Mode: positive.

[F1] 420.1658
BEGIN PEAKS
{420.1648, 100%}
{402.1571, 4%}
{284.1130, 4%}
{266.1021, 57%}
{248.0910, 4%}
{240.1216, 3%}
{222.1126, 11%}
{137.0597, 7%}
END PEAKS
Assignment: Likely formula C21H25NO8 ([M+H]+, ion C21H26NO8+). Estimated probability 0.88. Eluted at 193 s.
Fragment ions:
m/z 222.1126 C12H16NO3+
m/z 248.0910 C13H14NO4+
m/z 266.1021 C13H16NO5+
m/z 284.1130 C13H18NO6+
m/z 420.1648 precursor

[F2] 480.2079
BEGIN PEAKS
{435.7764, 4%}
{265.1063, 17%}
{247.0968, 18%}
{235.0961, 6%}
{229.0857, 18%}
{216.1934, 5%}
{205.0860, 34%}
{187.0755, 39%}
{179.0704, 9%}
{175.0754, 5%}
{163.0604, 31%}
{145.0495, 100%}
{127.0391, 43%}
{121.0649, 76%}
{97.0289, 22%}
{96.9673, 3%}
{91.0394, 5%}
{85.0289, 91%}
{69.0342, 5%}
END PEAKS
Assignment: Tentatively OCC1OC(OCCc2ccc(OC3OC(CO)C(O)C(O)C3O)cc2)C(O)C(O)C1O or a related isomer (C20H30O12, [M+NH4]+). Estimated probability 0.51. Eluted at 139 s.
Fragment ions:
m/z 69.0342 C4H5O+
m/z 85.0289 C4H5O2+
m/z 91.0394 C3H7O3+
m/z 97.0289 C5H5O2+
m/z 121.0649 C8H9O+
m/z 127.0391 C6H7O3+
m/z 145.0495 C6H9O4+
m/z 163.0604 C6H11O5+
m/z 175.0754 C11H11O2+
m/z 179.0704 C10H11O3+
m/z 187.0755 C12H11O2+
m/z 205.0860 C12H13O3+
m/z 229.0857 C14H13O3+
m/z 235.0961 C13H15O4+
m/z 247.0968 C14H15O4+

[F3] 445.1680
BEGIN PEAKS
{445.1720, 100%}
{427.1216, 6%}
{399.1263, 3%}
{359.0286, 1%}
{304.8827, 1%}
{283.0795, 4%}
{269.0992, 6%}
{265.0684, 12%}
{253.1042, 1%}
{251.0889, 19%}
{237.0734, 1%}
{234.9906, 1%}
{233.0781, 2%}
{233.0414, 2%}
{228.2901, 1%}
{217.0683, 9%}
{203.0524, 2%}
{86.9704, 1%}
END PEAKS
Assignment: Losses from the precursor: C2H6O to 399.1263. Candidate ion formulas, none certain: C18H30NaO11+ (75% of fragment height); C24H29O6S+ (71% of fragment height). Top candidate: [M+Na]+ of C18H30O11. If C18H30NaO11+: peaks explained: 399.1263 C16H24NaO10+, 283.0795 C11H16NaO7+, 269.0992 C11H18NaO6+, 265.0684 C11H14NaO6+, 253.1042 C11H18NaO5+, 251.0889 C11H16NaO5+, 237.0734 C10H14NaO5+, 233.0781 C11H14NaO4+, 217.0683 C7H14NaO6+, 203.0524 C6H12NaO6+. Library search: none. Eluted at 155 s.

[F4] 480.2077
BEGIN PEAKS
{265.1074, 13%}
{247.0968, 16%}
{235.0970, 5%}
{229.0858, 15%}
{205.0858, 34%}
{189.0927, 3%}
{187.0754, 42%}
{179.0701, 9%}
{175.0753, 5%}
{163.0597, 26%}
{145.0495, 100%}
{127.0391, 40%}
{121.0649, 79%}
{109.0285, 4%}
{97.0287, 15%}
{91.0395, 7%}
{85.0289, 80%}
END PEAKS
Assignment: Tentatively OCC1OC(OCCc2ccc(OC3OC(CO)C(O)C(O)C3O)cc2)C(O)C(O)C1O or a related isomer (C20H30O12, [M+NH4]+). Estimated probability 0.51. Eluted at 128 s.
Fragment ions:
m/z 85.0289 C4H5O2+
m/z 91.0395 C3H7O3+
m/z 97.0287 C5H5O2+
m/z 121.0649 C8H9O+
m/z 127.0391 C6H7O3+
m/z 145.0495 C6H9O4+
m/z 163.0597 C6H11O5+
m/z 175.0753 C11H11O2+
m/z 179.0701 C10H11O3+
m/z 187.0754 C12H11O2+
m/z 205.0858 C12H13O3+
m/z 229.0858 C14H13O3+
m/z 235.0970 C13H15O4+
m/z 247.0968 C14H15O4+

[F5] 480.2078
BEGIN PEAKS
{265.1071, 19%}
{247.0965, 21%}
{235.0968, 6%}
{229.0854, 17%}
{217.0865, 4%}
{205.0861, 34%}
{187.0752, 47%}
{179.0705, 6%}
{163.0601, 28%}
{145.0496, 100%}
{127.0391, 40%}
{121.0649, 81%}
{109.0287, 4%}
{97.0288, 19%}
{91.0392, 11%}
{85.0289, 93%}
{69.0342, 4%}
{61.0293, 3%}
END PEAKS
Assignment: Tentatively OCC1OC(OCCc2ccc(OC3OC(CO)C(O)C(O)C3O)cc2)C(O)C(O)C1O or a related isomer (C20H30O12, [M+NH4]+). Estimated probability 0.51. Eluted at 126 s.
Fragment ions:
m/z 69.0342 C4H5O+
m/z 85.0289 C4H5O2+
m/z 91.0392 C3H7O3+
m/z 97.0288 C5H5O2+
m/z 121.0649 C8H9O+
m/z 127.0391 C6H7O3+
m/z 145.0496 C6H9O4+
m/z 163.0601 C6H11O5+
m/z 179.0705 C10H11O3+
m/z 187.0752 C12H11O2+
m/z 205.0861 C12H13O3+
m/z 229.0854 C14H13O3+
m/z 235.0968 C13H15O4+
m/z 247.0965 C14H15O4+

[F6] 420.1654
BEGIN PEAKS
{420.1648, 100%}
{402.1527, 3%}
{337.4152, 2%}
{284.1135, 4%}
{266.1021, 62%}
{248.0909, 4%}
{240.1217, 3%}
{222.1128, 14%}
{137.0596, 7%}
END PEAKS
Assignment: Likely formula C21H25NO8 ([M+H]+, ion C21H26NO8+). Estimated probability 0.88. Eluted at 171 s.
Fragment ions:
m/z 222.1128 C12H16NO3+
m/z 248.0909 C13H14NO4+
m/z 266.1021 C13H16NO5+
m/z 284.1135 C13H18NO6+
m/z 420.1648 precursor

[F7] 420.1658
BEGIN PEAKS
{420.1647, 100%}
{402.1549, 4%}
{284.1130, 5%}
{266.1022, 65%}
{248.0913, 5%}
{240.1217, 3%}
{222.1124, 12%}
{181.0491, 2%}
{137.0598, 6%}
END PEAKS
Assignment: Likely formula C21H25NO8 ([M+H]+, ion C21H26NO8+). Estimated probability 0.88. Eluted at 189 s.
Fragment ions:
m/z 222.1124 C12H16NO3+
m/z 248.0913 C13H14NO4+
m/z 266.1022 C13H16NO5+
m/z 284.1130 C13H18NO6+
m/z 402.1549 C21H24NO7+
m/z 420.1647 precursor

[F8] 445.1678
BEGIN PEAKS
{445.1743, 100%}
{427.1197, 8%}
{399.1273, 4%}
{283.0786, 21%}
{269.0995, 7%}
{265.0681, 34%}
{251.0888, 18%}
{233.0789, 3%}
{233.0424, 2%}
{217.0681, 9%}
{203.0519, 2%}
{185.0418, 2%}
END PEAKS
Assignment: Candidate ion formulas, none certain: C18H30NaO11+ (75% of fragment height). Top candidate: [M+Na]+ of C18H30O11. If C18H30NaO11+: assigned ions: 399.1273 C16H24NaO10+, 283.0786 C11H16NaO7+, 269.0995 C11H18NaO6+, 265.0681 C11H14NaO6+, 251.0888 C11H16NaO5+, 233.0789 C11H14NaO4+, 217.0681 C7H14NaO6+, 203.0519 C6H12NaO6+, 185.0418 C6H10NaO5+. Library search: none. Eluted at 168 s.

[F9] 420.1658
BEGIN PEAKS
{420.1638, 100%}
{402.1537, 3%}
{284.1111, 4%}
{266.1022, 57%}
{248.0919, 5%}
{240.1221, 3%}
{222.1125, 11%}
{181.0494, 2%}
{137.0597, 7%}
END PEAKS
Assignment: Likely formula C21H25NO8 ([M+H]+, ion C21H26NO8+). Estimated probability 0.88. Eluted at 186 s.
Fragment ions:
m/z 181.0494 C9H9O4+
m/z 222.1125 C12H16NO3+
m/z 240.1221 C12H18NO4+
m/z 248.0919 C13H14NO4+
m/z 266.1022 C13H16NO5+
m/z 402.1537 C21H24NO7+
m/z 420.1638 precursor

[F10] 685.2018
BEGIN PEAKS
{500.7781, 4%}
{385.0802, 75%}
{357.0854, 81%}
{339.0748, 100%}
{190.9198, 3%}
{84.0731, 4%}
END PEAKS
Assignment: Candidate ion formulas, none certain: C33H39ClNaO12+ (78% of fragment height). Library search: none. Eluted at 139 s.

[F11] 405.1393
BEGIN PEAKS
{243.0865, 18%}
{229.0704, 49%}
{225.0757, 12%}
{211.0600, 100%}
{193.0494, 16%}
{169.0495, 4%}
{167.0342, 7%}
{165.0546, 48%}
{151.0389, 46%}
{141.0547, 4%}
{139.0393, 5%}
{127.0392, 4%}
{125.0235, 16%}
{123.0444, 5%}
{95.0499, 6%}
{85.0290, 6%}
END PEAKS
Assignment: [M+H]+ of C17H24O11; probably Kingiside, COC(=O)C1=COC(OC2OC(CO)C(O)C(O)C2O)C2C(C)OC(=O)CC12 or a near isomer. Class: Organooxygen compounds. Estimated probability 0.70. Eluted at 192 s.
Possible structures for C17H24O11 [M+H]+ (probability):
Kingiside, COC(=O)C1=COC(OC2OC(CO)C(O)C(O)C2O)C2C(C)OC(=O)CC12: 0.70
COC(=O)C1=COC(OC2OC(CO)C(O)C(O)C2O)C(C2CO2)C1CC=O: 0.06
something else: 0.24
Fragment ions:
m/z 85.0290 C4H5O2+
m/z 95.0499 C6H7O+
m/z 123.0444 C7H7O2+
m/z 125.0235 C6H5O3+
m/z 127.0392 C6H7O3+
m/z 139.0393 C7H7O3+
m/z 151.0389 C8H7O3+
m/z 165.0546 C9H9O3+
m/z 167.0342 C8H7O4+
m/z 193.0494 C10H9O4+
m/z 211.0600 C10H11O5+
m/z 225.0757 C11H13O5+
m/z 229.0704 C10H13O6+
m/z 243.0865 C11H15O6+

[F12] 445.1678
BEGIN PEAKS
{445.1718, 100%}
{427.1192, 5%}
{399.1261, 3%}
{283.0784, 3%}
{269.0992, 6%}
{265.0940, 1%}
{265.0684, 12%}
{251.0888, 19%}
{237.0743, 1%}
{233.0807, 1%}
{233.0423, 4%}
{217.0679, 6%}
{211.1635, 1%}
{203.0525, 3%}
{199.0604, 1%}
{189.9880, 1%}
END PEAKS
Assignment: Losses from the precursor: C2H6O to 399.1261. No confident formula. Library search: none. Eluted at 153 s.

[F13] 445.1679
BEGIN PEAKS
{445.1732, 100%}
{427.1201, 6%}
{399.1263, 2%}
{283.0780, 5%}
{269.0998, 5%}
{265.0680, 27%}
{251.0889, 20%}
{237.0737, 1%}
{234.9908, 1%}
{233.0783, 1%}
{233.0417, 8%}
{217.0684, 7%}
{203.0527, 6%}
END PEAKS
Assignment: No confident formula. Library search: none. Eluted at 149 s.

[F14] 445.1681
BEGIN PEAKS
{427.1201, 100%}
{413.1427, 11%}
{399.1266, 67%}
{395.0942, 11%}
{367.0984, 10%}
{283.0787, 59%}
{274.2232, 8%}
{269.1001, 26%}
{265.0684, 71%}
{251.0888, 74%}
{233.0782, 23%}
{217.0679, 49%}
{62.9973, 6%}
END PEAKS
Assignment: Losses from the precursor: CH4O to 413.1427, C2H6O to 399.1266. No confident formula. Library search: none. Eluted at 188 s.

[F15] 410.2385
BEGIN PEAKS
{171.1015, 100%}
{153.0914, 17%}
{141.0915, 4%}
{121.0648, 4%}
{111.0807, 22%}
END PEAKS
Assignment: Candidate ion formulas, none certain: C18H36NO9+ (71% of fragment height). Top candidate: [M+NH4]+ of C18H32O9. If C18H36NO9+: peaks explained: 171.1015 C9H15O3+, 153.0914 C9H13O2+, 111.0807 C7H11O+. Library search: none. Eluted at 126 s.

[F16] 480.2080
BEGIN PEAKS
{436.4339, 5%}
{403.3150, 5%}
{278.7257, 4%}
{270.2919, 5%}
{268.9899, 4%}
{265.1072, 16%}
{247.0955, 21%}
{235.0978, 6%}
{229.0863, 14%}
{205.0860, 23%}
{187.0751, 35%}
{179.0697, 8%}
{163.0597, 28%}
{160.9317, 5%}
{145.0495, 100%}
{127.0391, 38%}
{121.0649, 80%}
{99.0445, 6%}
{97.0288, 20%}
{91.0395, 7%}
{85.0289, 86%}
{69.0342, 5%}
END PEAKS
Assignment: Tentatively OCC1OC(OCCc2ccc(OC3OC(CO)C(O)C(O)C3O)cc2)C(O)C(O)C1O or a related isomer (C20H30O12, [M+NH4]+). Estimated probability 0.51. Eluted at 138 s.
Fragment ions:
m/z 69.0342 C4H5O+
m/z 85.0289 C4H5O2+
m/z 91.0395 C3H7O3+
m/z 97.0288 C5H5O2+
m/z 99.0445 C5H7O2+
m/z 121.0649 C8H9O+
m/z 127.0391 C6H7O3+
m/z 145.0495 C6H9O4+
m/z 163.0597 C6H11O5+
m/z 179.0697 C10H11O3+
m/z 187.0751 C12H11O2+
m/z 205.0860 C12H13O3+
m/z 229.0863 C14H13O3+
m/z 247.0955 C14H15O4+

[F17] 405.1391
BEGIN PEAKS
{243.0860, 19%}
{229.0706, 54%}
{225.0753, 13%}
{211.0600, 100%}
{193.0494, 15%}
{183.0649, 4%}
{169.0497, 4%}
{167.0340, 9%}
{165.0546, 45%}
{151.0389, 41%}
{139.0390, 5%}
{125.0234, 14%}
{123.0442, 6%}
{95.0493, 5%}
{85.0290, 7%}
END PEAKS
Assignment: Tentatively Kingiside, COC(=O)C1=COC(OC2OC(CO)C(O)C(O)C2O)C2C(C)OC(=O)CC12 or a related isomer (C17H24O11, [M+H]+). Class: Organooxygen compounds. Estimated probability 0.70. Eluted at 199 s.
Possible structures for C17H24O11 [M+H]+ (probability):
Kingiside, COC(=O)C1=COC(OC2OC(CO)C(O)C(O)C2O)C2C(C)OC(=O)CC12: 0.70
COC(=O)C1=COC(OC2OC(CO)C(O)C(O)C2O)C(C2CO2)C1CC=O: 0.06
something else: 0.24
Fragment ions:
m/z 85.0290 C4H5O2+
m/z 95.0493 C6H7O+
m/z 123.0442 C7H7O2+
m/z 125.0234 C6H5O3+
m/z 139.0390 C7H7O3+
m/z 151.0389 C8H7O3+
m/z 165.0546 C9H9O3+
m/z 167.0340 C8H7O4+
m/z 193.0494 C10H9O4+
m/z 211.0600 C10H11O5+
m/z 225.0753 C11H13O5+
m/z 229.0706 C10H13O6+
m/z 243.0860 C11H15O6+

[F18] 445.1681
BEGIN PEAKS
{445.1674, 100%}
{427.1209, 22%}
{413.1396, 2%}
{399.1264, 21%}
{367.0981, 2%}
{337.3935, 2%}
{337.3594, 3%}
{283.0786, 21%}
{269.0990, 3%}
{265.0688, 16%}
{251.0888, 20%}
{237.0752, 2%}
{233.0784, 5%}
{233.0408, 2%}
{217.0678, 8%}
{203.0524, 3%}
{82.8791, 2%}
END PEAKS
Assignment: Likely formula C18H30O11 ([M+Na]+, ion C18H30NaO11+). Estimated probability 0.87. Eluted at 190 s.
Fragment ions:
m/z 203.0524 C6H12NaO6+
m/z 217.0678 C7H14NaO6+
m/z 233.0784 C11H14NaO4+
m/z 237.0752 C12H13O5+
m/z 251.0888 C11H16NaO5+
m/z 265.0688 C11H14NaO6+
m/z 269.0990 C11H18NaO6+
m/z 283.0786 C11H16NaO7+
m/z 399.1264 C16H24NaO10+
m/z 445.1674 precursor

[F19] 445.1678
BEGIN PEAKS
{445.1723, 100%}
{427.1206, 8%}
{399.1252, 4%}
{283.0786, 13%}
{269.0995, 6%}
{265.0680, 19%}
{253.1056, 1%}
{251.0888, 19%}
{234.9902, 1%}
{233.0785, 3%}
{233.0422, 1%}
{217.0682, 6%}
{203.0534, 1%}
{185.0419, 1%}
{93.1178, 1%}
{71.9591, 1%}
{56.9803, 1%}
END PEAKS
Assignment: Losses from the precursor: C2H6O to 399.1252. No confident formula. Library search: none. Eluted at 169 s.

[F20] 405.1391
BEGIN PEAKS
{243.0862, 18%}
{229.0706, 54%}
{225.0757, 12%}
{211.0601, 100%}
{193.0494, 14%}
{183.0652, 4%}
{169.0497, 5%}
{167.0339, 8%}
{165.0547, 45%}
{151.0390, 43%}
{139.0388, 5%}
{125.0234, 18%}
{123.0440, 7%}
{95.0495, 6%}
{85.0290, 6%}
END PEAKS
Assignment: [M+H]+ of C17H24O11; probably Kingiside, COC(=O)C1=COC(OC2OC(CO)C(O)C(O)C2O)C2C(C)OC(=O)CC12 or a near isomer. Class: Organooxygen compounds. Estimated probability 0.70. Eluted at 195 s.
Possible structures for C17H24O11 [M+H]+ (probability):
Kingiside, COC(=O)C1=COC(OC2OC(CO)C(O)C(O)C2O)C2C(C)OC(=O)CC12: 0.70
COC(=O)C1=COC(OC2OC(CO)C(O)C(O)C2O)C(C2CO2)C1CC=O: 0.06
something else: 0.24
Fragment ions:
m/z 85.0290 C4H5O2+
m/z 95.0495 C6H7O+
m/z 123.0440 C7H7O2+
m/z 125.0234 C6H5O3+
m/z 139.0388 C7H7O3+
m/z 151.0390 C8H7O3+
m/z 165.0547 C9H9O3+
m/z 167.0339 C8H7O4+
m/z 169.0497 C8H9O4+
m/z 183.0652 C9H11O4+
m/z 193.0494 C10H9O4+
m/z 211.0601 C10H11O5+
m/z 225.0757 C11H13O5+
m/z 229.0706 C10H13O6+
m/z 243.0862 C11H15O6+

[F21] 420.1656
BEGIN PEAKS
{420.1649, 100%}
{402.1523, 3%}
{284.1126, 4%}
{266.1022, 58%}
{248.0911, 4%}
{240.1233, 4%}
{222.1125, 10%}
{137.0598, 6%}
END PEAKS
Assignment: Likely formula C21H25NO8 ([M+H]+, ion C21H26NO8+). Estimated probability 0.88. Eluted at 194 s.
Fragment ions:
m/z 222.1125 C12H16NO3+
m/z 240.1233 C12H18NO4+
m/z 248.0911 C13H14NO4+
m/z 266.1022 C13H16NO5+
m/z 284.1126 C13H18NO6+
m/z 420.1649 precursor

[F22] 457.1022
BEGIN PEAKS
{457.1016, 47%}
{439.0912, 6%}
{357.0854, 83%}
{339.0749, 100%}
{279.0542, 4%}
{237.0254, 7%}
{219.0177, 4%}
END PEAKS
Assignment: Candidate ion formulas, none certain: C17H21N4O9S+ (96% of fragment height). Top candidate: [M+H]+ of C17H20N4O9S. If C17H21N4O9S+: peaks explained: 439.0912 C17H19N4O8S+, 357.0854 C13H17N4O6S+, 237.0254 C8H5N4O5+. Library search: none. Eluted at 138 s.

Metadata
Sample origin: Olea europaea
Instrument: Orbitrap Fusion
Sample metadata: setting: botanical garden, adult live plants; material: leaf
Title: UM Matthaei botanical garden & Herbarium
